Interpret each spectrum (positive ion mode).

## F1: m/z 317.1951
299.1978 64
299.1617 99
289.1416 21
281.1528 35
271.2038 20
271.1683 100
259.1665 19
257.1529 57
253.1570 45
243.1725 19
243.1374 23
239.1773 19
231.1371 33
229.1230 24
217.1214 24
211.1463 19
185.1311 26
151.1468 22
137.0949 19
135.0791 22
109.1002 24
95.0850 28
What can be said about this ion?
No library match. Formula: undetermined. By mass alone: 151.1468 C11H19+, 109.1002 C8H13+, 95.0850 C7H11+. RT = 8.1 min

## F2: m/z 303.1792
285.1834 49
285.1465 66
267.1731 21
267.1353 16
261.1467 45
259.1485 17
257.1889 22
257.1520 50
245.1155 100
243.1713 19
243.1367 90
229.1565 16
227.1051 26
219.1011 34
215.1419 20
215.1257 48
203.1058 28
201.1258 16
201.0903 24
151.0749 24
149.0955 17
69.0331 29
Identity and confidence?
Tentative composition C15H27O6+. RT = 7.6 min

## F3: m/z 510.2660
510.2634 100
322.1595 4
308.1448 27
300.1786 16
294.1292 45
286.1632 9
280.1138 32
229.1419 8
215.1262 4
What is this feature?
Likely formula C24H41NO9 ([M+Na]+, ion C24H41NNaO9+). RT = 8.2 min

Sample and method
Source given for the study: environmental samples
MS platform: LTQ Orbitrap Elite
Run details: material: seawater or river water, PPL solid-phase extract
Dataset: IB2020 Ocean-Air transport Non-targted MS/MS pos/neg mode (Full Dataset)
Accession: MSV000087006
